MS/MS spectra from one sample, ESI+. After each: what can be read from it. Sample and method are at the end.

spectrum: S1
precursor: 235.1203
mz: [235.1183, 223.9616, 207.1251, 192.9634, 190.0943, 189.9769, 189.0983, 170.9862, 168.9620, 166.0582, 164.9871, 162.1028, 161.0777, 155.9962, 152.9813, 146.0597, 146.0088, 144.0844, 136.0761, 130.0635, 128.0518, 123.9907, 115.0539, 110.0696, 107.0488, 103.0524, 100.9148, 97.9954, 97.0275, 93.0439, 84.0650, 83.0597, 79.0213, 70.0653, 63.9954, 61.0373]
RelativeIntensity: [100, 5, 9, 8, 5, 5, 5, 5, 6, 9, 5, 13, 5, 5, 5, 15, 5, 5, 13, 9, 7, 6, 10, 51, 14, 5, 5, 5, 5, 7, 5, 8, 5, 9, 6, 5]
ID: Tentative composition C11H15N4O2+. Eluted at 57 s.

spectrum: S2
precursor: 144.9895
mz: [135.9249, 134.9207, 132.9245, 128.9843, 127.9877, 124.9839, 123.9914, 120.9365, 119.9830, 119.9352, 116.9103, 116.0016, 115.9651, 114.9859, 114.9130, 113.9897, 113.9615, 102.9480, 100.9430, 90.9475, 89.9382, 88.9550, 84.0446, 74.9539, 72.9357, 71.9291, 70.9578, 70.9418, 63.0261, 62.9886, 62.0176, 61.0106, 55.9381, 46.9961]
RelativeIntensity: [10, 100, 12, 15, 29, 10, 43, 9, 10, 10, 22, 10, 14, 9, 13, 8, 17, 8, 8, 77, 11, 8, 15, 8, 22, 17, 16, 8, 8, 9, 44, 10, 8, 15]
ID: Reads as inorganic or metal-containing ion. (p = 0.80). Eluted at 60 s.

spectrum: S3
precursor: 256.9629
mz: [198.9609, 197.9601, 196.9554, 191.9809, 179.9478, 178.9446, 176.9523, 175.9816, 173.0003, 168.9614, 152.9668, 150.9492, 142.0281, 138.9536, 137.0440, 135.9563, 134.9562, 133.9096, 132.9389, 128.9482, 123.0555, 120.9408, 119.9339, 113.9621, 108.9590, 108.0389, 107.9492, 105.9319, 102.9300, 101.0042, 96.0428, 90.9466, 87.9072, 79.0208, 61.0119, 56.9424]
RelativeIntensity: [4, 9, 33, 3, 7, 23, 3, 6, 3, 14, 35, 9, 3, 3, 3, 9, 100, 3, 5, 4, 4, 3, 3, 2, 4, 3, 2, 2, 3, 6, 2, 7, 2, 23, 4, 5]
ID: Reads as inorganic or metal-containing ion. (p = 0.80). Eluted at 60 s.

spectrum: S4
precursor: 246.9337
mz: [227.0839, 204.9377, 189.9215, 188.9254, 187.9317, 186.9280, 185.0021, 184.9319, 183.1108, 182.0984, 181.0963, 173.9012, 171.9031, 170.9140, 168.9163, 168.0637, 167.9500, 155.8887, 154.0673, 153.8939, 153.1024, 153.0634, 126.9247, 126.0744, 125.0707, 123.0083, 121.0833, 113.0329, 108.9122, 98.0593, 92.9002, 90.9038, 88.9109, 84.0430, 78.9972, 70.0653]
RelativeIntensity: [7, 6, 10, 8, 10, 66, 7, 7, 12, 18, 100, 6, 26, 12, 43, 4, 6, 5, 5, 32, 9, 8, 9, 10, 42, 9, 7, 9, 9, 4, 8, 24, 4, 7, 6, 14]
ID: No annotation. Eluted at 63 s.

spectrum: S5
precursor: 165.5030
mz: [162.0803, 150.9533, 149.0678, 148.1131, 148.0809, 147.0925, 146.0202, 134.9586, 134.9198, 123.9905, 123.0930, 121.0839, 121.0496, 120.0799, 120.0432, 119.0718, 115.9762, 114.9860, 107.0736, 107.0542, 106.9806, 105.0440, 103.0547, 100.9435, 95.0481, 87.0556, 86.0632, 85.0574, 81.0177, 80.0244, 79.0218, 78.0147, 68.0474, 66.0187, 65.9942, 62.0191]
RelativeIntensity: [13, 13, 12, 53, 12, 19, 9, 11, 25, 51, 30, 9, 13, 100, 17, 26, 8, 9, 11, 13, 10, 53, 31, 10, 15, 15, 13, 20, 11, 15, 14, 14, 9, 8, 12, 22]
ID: Not annotated. Eluted at 65 s.

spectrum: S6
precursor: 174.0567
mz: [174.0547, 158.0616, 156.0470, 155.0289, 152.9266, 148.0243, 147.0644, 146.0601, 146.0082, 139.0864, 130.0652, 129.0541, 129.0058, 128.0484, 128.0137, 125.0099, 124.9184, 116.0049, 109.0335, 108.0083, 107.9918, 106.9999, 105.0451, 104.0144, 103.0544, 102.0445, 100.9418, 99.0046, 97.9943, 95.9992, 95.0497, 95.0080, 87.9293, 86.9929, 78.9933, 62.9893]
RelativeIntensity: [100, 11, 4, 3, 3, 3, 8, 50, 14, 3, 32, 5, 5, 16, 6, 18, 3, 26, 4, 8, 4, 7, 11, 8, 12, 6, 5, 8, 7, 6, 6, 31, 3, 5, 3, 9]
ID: Likely formula C10H7NO2 ([M+H]+, ion C10H8NO2+). Eluted at 65 s.

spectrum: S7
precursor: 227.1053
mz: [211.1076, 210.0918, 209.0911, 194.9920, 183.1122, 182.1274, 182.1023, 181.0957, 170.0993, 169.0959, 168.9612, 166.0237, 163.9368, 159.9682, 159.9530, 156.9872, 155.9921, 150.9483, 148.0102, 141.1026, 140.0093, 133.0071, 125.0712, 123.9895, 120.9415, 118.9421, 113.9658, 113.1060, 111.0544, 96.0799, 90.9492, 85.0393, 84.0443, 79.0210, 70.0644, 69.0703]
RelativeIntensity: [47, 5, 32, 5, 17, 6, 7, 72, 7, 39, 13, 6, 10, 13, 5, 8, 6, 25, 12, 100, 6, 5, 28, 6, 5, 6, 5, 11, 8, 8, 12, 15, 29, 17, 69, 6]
ann: [null, null, "C10H13N2O3+ (H2O lost)", null, "C9H15N2O2+ (CO2 lost)", null, null, "C9H13N2O2+ (CH2O2 lost)", null, "C8H13N2O2+ (C2H2O2 lost)", null, null, null, null, null, null, null, null, null, "C7H13N2O+ (C3H2O3 lost)", null, null, "C6H9N2O+ (C4H6O3 lost)", null, null, null, null, "C6H13N2+ (C4H2O4 lost)", "C5H7N2O+ (C5H8O3 lost)", "C6H10N+ (C4H5NO4 lost)", null, "C3H5N2O+ (C7H10O3 lost)", "C4H6NO+ (C6H9NO3 lost)", null, "C4H8N+ (C6H7NO4 lost)", "C5H9+ (C5H6N2O4 lost)"]
ID: Tentatively Cyclo(Pro-Glu), O=C(O)CCC1NC(=O)C2CCCN2C1=O or a related isomer (C10H14N2O4, [M+H]+). (p = 0.65). Eluted at 66 s.
Structure candidates for C10H14N2O4 [M+H]+, most likely first: 65% Cyclo(Pro-Glu), O=C(O)CCC1NC(=O)C2CCCN2C1=O | 35% none of these

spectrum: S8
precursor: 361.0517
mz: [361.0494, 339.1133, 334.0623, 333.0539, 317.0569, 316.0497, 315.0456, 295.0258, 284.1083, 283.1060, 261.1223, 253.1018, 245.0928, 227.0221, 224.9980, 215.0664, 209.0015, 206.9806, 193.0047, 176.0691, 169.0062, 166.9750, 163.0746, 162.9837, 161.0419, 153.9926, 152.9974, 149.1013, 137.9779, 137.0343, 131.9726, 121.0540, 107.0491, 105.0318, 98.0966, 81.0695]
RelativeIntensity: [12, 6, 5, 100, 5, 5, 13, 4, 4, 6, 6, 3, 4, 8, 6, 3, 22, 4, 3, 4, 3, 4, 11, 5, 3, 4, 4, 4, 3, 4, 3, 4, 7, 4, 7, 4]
ann: ["C16H13N2O6S+ precursor", null, null, "C15H13N2O5S+ (CO lost)", "C15H13N2O4S+ (CO2 lost)", null, null, "C13H11O6S+ (C3H2N2 lost)", null, null, null, null, null, null, null, null, "C8H5N2O3S+ (C8H8O3 lost)", null, null, null, null, null, null, null, null, null, null, null, null, null, null, null, "C7H7O+", null, null, null]
ID: Tentative composition C16H13N2O6S+. (p = 0.59). Eluted at 86 s.

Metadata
Mass spectrometer: Xevo G2 Q-Tof
This injection: treatment: SAHA (HDAC inhibitor); run type: medium control
Data set: Stachybotrys at
Accession: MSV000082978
